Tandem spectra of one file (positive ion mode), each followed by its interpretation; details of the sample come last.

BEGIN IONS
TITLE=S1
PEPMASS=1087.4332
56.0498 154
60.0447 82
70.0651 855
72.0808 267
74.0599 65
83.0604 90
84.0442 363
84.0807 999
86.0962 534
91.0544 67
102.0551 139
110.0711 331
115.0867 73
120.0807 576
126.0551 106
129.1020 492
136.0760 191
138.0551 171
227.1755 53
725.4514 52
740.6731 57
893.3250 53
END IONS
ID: Low-mass fragments fit 138.0551 C7H8NO2+, 136.0760 C8H10NO+, 129.1020 C6H13N2O+, 126.0551 C6H8NO2+, 120.0807 C8H10N+, 115.0867 C5H11N2O+, 110.0711 C5H8N3+, 102.0551 C4H8NO2+, 91.0544 C7H7+, 86.0962 C5H12N+, 84.0807 C5H10N+, 84.0442 C4H6NO+, 83.0604 C4H7N2+, 74.0599 C3H8NO+, 72.0808 C4H10N+, 70.0651 C4H8N+, 60.0447 C2H6NO+, 56.0498 C3H6N+. Commonly read as 136.0760 (tyrosine immonium), 120.0807 (phenylalanine immonium), 110.0711 (histidine immonium), though other structures fit. RT = 5.3 min

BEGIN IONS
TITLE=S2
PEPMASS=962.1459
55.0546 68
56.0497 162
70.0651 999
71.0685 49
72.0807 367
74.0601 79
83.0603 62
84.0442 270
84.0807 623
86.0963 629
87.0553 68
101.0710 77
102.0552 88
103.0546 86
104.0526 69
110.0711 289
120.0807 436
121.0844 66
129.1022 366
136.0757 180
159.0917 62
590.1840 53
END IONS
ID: Low-mass fragments fit 159.0917 C10H11N2+, 136.0757 C8H10NO+, 129.1022 C6H13N2O+, 120.0807 C8H10N+, 110.0711 C5H8N3+, 103.0546 C8H7+, 102.0552 C4H8NO2+, 101.0710 C4H9N2O+, 87.0553 C3H7N2O+, 86.0963 C5H12N+, 84.0807 C5H10N+, 84.0442 C4H6NO+, 83.0603 C4H7N2+, 74.0601 C3H8NO+, 72.0807 C4H10N+, 70.0651 C4H8N+, 56.0497 C3H6N+, 55.0546 C4H7+. Commonly read as 136.0757 (tyrosine immonium), 120.0807 (phenylalanine immonium), 110.0711 (histidine immonium), though other structures fit. RT = 5.3 min

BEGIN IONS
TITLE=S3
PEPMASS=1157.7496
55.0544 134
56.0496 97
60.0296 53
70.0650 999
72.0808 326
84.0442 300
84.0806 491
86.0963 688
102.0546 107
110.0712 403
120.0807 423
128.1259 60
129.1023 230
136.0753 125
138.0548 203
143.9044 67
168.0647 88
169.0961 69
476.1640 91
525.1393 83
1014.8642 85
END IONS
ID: Low-mass fragments fit 138.0548 C7H8NO2+, 136.0753 C8H10NO+, 129.1023 C6H13N2O+, 120.0807 C8H10N+, 110.0712 C5H8N3+, 102.0546 C4H8NO2+, 86.0963 C5H12N+, 84.0806 C5H10N+, 84.0442 C4H6NO+, 72.0808 C4H10N+, 70.0650 C4H8N+, 56.0496 C3H6N+, 55.0544 C4H7+. Commonly read as 120.0807 (phenylalanine immonium), 110.0712 (histidine immonium), 86.0963 (leucine or isoleucine immonium), though other structures fit. RT = 5.4 min

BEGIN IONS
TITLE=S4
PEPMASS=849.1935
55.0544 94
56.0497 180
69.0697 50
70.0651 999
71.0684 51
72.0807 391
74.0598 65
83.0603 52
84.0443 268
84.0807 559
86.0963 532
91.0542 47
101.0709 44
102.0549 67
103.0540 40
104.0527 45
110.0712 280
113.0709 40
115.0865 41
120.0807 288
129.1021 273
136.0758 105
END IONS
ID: Low-mass fragments fit 136.0758 C8H10NO+, 129.1021 C6H13N2O+, 120.0807 C8H10N+, 110.0712 C5H8N3+, 102.0549 C4H8NO2+, 86.0963 C5H12N+, 84.0807 C5H10N+, 84.0443 C4H6NO+, 83.0603 C4H7N2+, 74.0598 C3H8NO+, 72.0807 C4H10N+, 70.0651 C4H8N+, 69.0697 C5H9+, 56.0497 C3H6N+, 55.0544 C4H7+. Commonly read as 120.0807 (phenylalanine immonium), 110.0712 (histidine immonium), 86.0963 (leucine or isoleucine immonium), though other structures fit. RT = 5.3 min

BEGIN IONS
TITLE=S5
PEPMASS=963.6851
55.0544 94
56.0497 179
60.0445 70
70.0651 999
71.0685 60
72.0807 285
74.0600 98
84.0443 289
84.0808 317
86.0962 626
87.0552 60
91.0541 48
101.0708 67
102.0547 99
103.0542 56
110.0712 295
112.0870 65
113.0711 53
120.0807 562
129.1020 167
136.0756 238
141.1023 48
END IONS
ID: Low-mass fragments fit 136.0756 C8H10NO+, 129.1020 C6H13N2O+, 120.0807 C8H10N+, 113.0711 C5H9N2O+, 112.0870 C5H10N3+, 110.0712 C5H8N3+, 103.0542 C8H7+, 102.0547 C4H8NO2+, 101.0708 C4H9N2O+, 87.0552 C3H7N2O+, 86.0962 C5H12N+, 84.0808 C5H10N+, 84.0443 C4H6NO+, 74.0600 C3H8NO+, 72.0807 C4H10N+, 70.0651 C4H8N+, 60.0445 C2H6NO+, 56.0497 C3H6N+, 55.0544 C4H7+. Commonly read as 136.0756 (tyrosine immonium), 120.0807 (phenylalanine immonium), 110.0712 (histidine immonium), though other structures fit. RT = 5.4 min

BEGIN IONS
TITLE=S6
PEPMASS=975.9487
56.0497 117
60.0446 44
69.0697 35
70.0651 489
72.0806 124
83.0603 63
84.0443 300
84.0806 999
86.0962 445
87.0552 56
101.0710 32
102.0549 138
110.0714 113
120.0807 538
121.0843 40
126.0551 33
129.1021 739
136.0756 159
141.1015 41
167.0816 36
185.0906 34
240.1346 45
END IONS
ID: Low-mass fragments fit 136.0756 C8H10NO+, 129.1021 C6H13N2O+, 120.0807 C8H10N+, 110.0714 C5H8N3+, 102.0549 C4H8NO2+, 87.0552 C3H7N2O+, 86.0962 C5H12N+, 84.0806 C5H10N+, 84.0443 C4H6NO+, 83.0603 C4H7N2+, 72.0806 C4H10N+, 70.0651 C4H8N+, 56.0497 C3H6N+. Commonly read as 136.0756 (tyrosine immonium), 120.0807 (phenylalanine immonium), 86.0962 (leucine or isoleucine immonium), though other structures fit. RT = 5.3 min

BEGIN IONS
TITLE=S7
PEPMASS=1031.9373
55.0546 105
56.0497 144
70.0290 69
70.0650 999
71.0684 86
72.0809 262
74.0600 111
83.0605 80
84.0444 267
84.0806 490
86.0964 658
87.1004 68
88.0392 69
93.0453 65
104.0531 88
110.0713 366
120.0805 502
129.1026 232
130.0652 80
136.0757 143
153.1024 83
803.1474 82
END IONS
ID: Low-mass fragments fit 153.1024 C8H13N2O+, 136.0757 C8H10NO+, 130.0652 C9H8N+, 129.1026 C6H13N2O+, 120.0805 C8H10N+, 110.0713 C5H8N3+, 93.0453 C5H5N2+, 88.0392 C3H6NO2+, 86.0964 C5H12N+, 84.0806 C5H10N+, 84.0444 C4H6NO+, 83.0605 C4H7N2+, 74.0600 C3H8NO+, 72.0809 C4H10N+, 70.0650 C4H8N+, 70.0290 C3H4NO+, 56.0497 C3H6N+, 55.0546 C4H7+. Commonly read as 120.0805 (phenylalanine immonium), 110.0713 (histidine immonium), 86.0964 (leucine or isoleucine immonium), though other structures fit. RT = 5.5 min

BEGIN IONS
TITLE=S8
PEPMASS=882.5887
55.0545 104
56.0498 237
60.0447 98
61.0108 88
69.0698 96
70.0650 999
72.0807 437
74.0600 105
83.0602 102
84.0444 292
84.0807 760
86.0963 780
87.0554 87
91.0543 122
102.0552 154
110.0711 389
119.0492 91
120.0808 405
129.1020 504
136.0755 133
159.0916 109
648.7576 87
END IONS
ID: Low-mass fragments fit 159.0916 C10H11N2+, 136.0755 C8H10NO+, 129.1020 C6H13N2O+, 120.0808 C8H10N+, 110.0711 C5H8N3+, 102.0552 C4H8NO2+, 91.0543 C7H7+, 87.0554 C3H7N2O+, 86.0963 C5H12N+, 84.0807 C5H10N+, 84.0444 C4H6NO+, 83.0602 C4H7N2+, 74.0600 C3H8NO+, 72.0807 C4H10N+, 70.0650 C4H8N+, 69.0698 C5H9+, 60.0447 C2H6NO+, 56.0498 C3H6N+, 55.0545 C4H7+. Commonly read as 120.0808 (phenylalanine immonium), 110.0711 (histidine immonium), 86.0963 (leucine or isoleucine immonium), though other structures fit. RT = 5.3 min

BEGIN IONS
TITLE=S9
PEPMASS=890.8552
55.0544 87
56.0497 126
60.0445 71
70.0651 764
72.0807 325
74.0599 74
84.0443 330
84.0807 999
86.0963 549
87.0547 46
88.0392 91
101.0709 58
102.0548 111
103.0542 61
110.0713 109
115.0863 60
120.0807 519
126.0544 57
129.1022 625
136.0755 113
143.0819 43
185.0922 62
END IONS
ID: Low-mass fragments fit 136.0755 C8H10NO+, 129.1022 C6H13N2O+, 120.0807 C8H10N+, 115.0863 C5H11N2O+, 110.0713 C5H8N3+, 103.0542 C8H7+, 102.0548 C4H8NO2+, 101.0709 C4H9N2O+, 88.0392 C3H6NO2+, 86.0963 C5H12N+, 84.0807 C5H10N+, 84.0443 C4H6NO+, 74.0599 C3H8NO+, 72.0807 C4H10N+, 70.0651 C4H8N+, 60.0445 C2H6NO+, 56.0497 C3H6N+, 55.0544 C4H7+. Commonly read as 120.0807 (phenylalanine immonium), 86.0963 (leucine or isoleucine immonium), 84.0807 (lysine or pipecolate immonium), though other structures fit. RT = 5.5 min

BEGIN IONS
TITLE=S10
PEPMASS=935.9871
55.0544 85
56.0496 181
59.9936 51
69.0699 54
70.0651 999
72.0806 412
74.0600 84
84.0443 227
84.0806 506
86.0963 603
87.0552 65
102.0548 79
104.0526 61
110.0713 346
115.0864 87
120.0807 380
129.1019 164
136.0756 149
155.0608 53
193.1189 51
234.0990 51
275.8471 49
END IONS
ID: Low-mass fragments fit 155.0608 C10H7N2+, 136.0756 C8H10NO+, 129.1019 C6H13N2O+, 120.0807 C8H10N+, 115.0864 C5H11N2O+, 110.0713 C5H8N3+, 102.0548 C4H8NO2+, 87.0552 C3H7N2O+, 86.0963 C5H12N+, 84.0806 C5H10N+, 84.0443 C4H6NO+, 74.0600 C3H8NO+, 72.0806 C4H10N+, 70.0651 C4H8N+, 69.0699 C5H9+, 56.0496 C3H6N+, 55.0544 C4H7+. Commonly read as 120.0807 (phenylalanine immonium), 110.0713 (histidine immonium), 86.0963 (leucine or isoleucine immonium), though other structures fit. RT = 5.3 min

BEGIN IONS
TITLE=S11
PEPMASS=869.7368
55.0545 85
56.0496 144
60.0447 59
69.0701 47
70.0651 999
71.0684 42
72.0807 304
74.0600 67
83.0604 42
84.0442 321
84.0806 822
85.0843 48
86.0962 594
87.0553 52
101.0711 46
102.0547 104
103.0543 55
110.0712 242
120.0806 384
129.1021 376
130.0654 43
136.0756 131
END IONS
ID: Low-mass fragments fit 136.0756 C8H10NO+, 129.1021 C6H13N2O+, 120.0806 C8H10N+, 110.0712 C5H8N3+, 103.0543 C8H7+, 102.0547 C4H8NO2+, 87.0553 C3H7N2O+, 86.0962 C5H12N+, 84.0806 C5H10N+, 84.0442 C4H6NO+, 74.0600 C3H8NO+, 72.0807 C4H10N+, 70.0651 C4H8N+, 60.0447 C2H6NO+, 56.0496 C3H6N+, 55.0545 C4H7+. Commonly read as 120.0806 (phenylalanine immonium), 110.0712 (histidine immonium), 86.0962 (leucine or isoleucine immonium), though other structures fit. RT = 5.3 min

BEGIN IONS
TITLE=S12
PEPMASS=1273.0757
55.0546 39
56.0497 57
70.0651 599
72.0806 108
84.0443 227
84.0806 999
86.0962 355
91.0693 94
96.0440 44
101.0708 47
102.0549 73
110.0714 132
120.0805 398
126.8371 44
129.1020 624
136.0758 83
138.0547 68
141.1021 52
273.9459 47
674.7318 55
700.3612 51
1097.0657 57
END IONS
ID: Low-mass fragments fit 141.1021 C7H13N2O+, 138.0547 C7H8NO2+, 136.0758 C8H10NO+, 129.1020 C6H13N2O+, 120.0805 C8H10N+, 110.0714 C5H8N3+, 102.0549 C4H8NO2+, 86.0962 C5H12N+, 84.0806 C5H10N+, 84.0443 C4H6NO+, 72.0806 C4H10N+, 70.0651 C4H8N+, 56.0497 C3H6N+. Commonly read as 120.0805 (phenylalanine immonium), 86.0962 (leucine or isoleucine immonium), 84.0806 (lysine or pipecolate immonium), though other structures fit. RT = 5.4 min

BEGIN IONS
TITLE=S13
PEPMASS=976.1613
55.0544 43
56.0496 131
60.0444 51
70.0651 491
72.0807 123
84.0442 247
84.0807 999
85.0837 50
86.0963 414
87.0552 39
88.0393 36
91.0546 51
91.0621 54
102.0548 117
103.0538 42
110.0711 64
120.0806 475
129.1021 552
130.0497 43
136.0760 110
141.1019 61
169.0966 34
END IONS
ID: Low-mass fragments fit 141.1019 C7H13N2O+, 136.0760 C8H10NO+, 129.1021 C6H13N2O+, 120.0806 C8H10N+, 110.0711 C5H8N3+, 102.0548 C4H8NO2+, 91.0546 C7H7+, 86.0963 C5H12N+, 84.0807 C5H10N+, 84.0442 C4H6NO+, 72.0807 C4H10N+, 70.0651 C4H8N+, 60.0444 C2H6NO+, 56.0496 C3H6N+. Commonly read as 120.0806 (phenylalanine immonium), 86.0963 (leucine or isoleucine immonium), 84.0807 (lysine or pipecolate immonium), though other structures fit. RT = 5.3 min

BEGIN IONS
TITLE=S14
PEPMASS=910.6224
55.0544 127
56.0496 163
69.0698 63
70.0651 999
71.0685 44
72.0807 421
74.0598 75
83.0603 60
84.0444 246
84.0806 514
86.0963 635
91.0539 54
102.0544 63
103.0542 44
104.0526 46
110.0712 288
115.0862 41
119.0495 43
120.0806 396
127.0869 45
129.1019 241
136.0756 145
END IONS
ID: Low-mass fragments fit 136.0756 C8H10NO+, 129.1019 C6H13N2O+, 120.0806 C8H10N+, 110.0712 C5H8N3+, 102.0544 C4H8NO2+, 91.0539 C7H7+, 86.0963 C5H12N+, 84.0806 C5H10N+, 84.0444 C4H6NO+, 83.0603 C4H7N2+, 74.0598 C3H8NO+, 72.0807 C4H10N+, 70.0651 C4H8N+, 69.0698 C5H9+, 56.0496 C3H6N+, 55.0544 C4H7+. Commonly read as 120.0806 (phenylalanine immonium), 110.0712 (histidine immonium), 86.0963 (leucine or isoleucine immonium), though other structures fit. RT = 5.4 min

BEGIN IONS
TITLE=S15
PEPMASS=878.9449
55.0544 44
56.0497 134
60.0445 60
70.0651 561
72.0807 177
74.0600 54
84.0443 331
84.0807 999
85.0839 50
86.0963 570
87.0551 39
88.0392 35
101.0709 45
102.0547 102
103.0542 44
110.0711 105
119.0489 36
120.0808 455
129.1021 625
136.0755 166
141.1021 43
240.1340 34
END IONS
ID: Low-mass fragments fit 136.0755 C8H10NO+, 129.1021 C6H13N2O+, 120.0808 C8H10N+, 110.0711 C5H8N3+, 102.0547 C4H8NO2+, 86.0963 C5H12N+, 84.0807 C5H10N+, 84.0443 C4H6NO+, 74.0600 C3H8NO+, 72.0807 C4H10N+, 70.0651 C4H8N+, 60.0445 C2H6NO+, 56.0497 C3H6N+. Commonly read as 136.0755 (tyrosine immonium), 120.0808 (phenylalanine immonium), 86.0963 (leucine or isoleucine immonium), though other structures fit. RT = 5.3 min

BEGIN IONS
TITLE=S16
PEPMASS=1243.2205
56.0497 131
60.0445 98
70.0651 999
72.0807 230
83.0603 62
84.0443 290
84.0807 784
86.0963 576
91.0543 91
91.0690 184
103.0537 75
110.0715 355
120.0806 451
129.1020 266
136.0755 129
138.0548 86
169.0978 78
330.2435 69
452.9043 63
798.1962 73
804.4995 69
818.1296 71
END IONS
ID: Low-mass fragments fit 138.0548 C7H8NO2+, 136.0755 C8H10NO+, 129.1020 C6H13N2O+, 120.0806 C8H10N+, 103.0537 C8H7+, 91.0543 C7H7+, 86.0963 C5H12N+, 84.0807 C5H10N+, 84.0443 C4H6NO+, 83.0603 C4H7N2+, 72.0807 C4H10N+, 70.0651 C4H8N+, 60.0445 C2H6NO+, 56.0497 C3H6N+. Commonly read as 120.0806 (phenylalanine immonium), 86.0963 (leucine or isoleucine immonium), 84.0807 (lysine or pipecolate immonium), though other structures fit. RT = 5.3 min

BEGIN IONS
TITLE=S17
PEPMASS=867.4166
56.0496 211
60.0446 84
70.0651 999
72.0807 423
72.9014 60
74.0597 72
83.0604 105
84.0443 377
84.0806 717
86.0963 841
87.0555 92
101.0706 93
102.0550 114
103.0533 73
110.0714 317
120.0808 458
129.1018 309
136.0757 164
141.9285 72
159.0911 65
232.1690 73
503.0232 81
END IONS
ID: Low-mass fragments fit 159.0911 C10H11N2+, 136.0757 C8H10NO+, 129.1018 C6H13N2O+, 120.0808 C8H10N+, 110.0714 C5H8N3+, 102.0550 C4H8NO2+, 101.0706 C4H9N2O+, 87.0555 C3H7N2O+, 86.0963 C5H12N+, 84.0806 C5H10N+, 84.0443 C4H6NO+, 83.0604 C4H7N2+, 74.0597 C3H8NO+, 72.0807 C4H10N+, 70.0651 C4H8N+, 60.0446 C2H6NO+, 56.0496 C3H6N+. Commonly read as 136.0757 (tyrosine immonium), 120.0808 (phenylalanine immonium), 110.0714 (histidine immonium), though other structures fit. RT = 5.3 min

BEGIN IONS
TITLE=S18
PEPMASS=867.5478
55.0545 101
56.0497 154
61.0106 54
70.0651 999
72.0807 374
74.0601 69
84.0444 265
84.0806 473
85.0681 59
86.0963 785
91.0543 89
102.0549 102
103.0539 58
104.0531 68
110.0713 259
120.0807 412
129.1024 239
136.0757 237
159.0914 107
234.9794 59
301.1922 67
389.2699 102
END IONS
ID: Low-mass fragments fit 159.0914 C10H11N2+, 136.0757 C8H10NO+, 129.1024 C6H13N2O+, 120.0807 C8H10N+, 110.0713 C5H8N3+, 103.0539 C8H7+, 102.0549 C4H8NO2+, 91.0543 C7H7+, 86.0963 C5H12N+, 84.0806 C5H10N+, 84.0444 C4H6NO+, 74.0601 C3H8NO+, 72.0807 C4H10N+, 70.0651 C4H8N+, 56.0497 C3H6N+, 55.0545 C4H7+. Commonly read as 136.0757 (tyrosine immonium), 120.0807 (phenylalanine immonium), 110.0713 (histidine immonium), though other structures fit. RT = 5.4 min

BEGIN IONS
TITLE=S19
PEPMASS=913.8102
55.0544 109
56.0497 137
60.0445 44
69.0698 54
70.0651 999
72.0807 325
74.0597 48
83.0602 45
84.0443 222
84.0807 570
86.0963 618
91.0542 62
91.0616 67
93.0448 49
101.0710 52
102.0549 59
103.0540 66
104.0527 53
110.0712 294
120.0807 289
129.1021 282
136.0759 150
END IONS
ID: Low-mass fragments fit 136.0759 C8H10NO+, 129.1021 C6H13N2O+, 120.0807 C8H10N+, 110.0712 C5H8N3+, 103.0540 C8H7+, 102.0549 C4H8NO2+, 101.0710 C4H9N2O+, 91.0542 C7H7+, 86.0963 C5H12N+, 84.0807 C5H10N+, 84.0443 C4H6NO+, 72.0807 C4H10N+, 70.0651 C4H8N+, 69.0698 C5H9+, 56.0497 C3H6N+, 55.0544 C4H7+. Commonly read as 136.0759 (tyrosine immonium), 120.0807 (phenylalanine immonium), 110.0712 (histidine immonium), though other structures fit. RT = 5.2 min

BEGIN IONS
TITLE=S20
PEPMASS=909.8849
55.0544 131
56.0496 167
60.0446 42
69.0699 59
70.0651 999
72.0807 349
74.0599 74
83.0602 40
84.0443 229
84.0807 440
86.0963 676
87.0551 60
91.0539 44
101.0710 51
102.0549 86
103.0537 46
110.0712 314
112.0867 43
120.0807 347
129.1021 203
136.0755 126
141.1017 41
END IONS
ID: Low-mass fragments fit 136.0755 C8H10NO+, 129.1021 C6H13N2O+, 120.0807 C8H10N+, 110.0712 C5H8N3+, 102.0549 C4H8NO2+, 101.0710 C4H9N2O+, 87.0551 C3H7N2O+, 86.0963 C5H12N+, 84.0807 C5H10N+, 84.0443 C4H6NO+, 74.0599 C3H8NO+, 72.0807 C4H10N+, 70.0651 C4H8N+, 69.0699 C5H9+, 56.0496 C3H6N+, 55.0544 C4H7+. Commonly read as 120.0807 (phenylalanine immonium), 110.0712 (histidine immonium), 86.0963 (leucine or isoleucine immonium), though other structures fit. RT = 5.4 min

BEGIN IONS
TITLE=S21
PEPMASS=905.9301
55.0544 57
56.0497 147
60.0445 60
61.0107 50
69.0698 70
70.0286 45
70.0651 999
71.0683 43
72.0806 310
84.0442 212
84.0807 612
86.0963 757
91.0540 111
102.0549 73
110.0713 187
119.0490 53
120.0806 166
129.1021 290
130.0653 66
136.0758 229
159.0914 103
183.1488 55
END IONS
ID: Low-mass fragments fit 159.0914 C10H11N2+, 136.0758 C8H10NO+, 130.0653 C9H8N+, 129.1021 C6H13N2O+, 120.0806 C8H10N+, 110.0713 C5H8N3+, 102.0549 C4H8NO2+, 91.0540 C7H7+, 86.0963 C5H12N+, 84.0807 C5H10N+, 84.0442 C4H6NO+, 72.0806 C4H10N+, 70.0651 C4H8N+, 69.0698 C5H9+, 60.0445 C2H6NO+, 56.0497 C3H6N+, 55.0544 C4H7+. Commonly read as 136.0758 (tyrosine immonium), 120.0806 (phenylalanine immonium), 110.0713 (histidine immonium), though other structures fit. RT = 5.5 min

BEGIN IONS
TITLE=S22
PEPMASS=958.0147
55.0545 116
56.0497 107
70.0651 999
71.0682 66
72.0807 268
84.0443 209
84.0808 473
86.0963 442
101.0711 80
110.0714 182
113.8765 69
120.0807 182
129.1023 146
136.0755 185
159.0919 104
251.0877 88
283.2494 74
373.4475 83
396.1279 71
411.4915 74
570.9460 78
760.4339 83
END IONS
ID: Low-mass fragments fit 159.0919 C10H11N2+, 136.0755 C8H10NO+, 129.1023 C6H13N2O+, 120.0807 C8H10N+, 110.0714 C5H8N3+, 101.0711 C4H9N2O+, 86.0963 C5H12N+, 84.0808 C5H10N+, 84.0443 C4H6NO+, 72.0807 C4H10N+, 70.0651 C4H8N+, 56.0497 C3H6N+, 55.0545 C4H7+. Commonly read as 136.0755 (tyrosine immonium), 120.0807 (phenylalanine immonium), 110.0714 (histidine immonium), though other structures fit. RT = 5.5 min

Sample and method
Organism: Mus musculus
MS platform: Q Exactive
Study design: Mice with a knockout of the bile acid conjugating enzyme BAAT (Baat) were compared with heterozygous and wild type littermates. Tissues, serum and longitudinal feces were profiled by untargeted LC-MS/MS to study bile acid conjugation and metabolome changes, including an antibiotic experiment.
Sample metadata: material: kidney; extract: 70% methanol; genotype: Baat knockout
Title: BAAT knockout mouse metabolome
Keywords: Mouse, bile acid, BAAT
Repository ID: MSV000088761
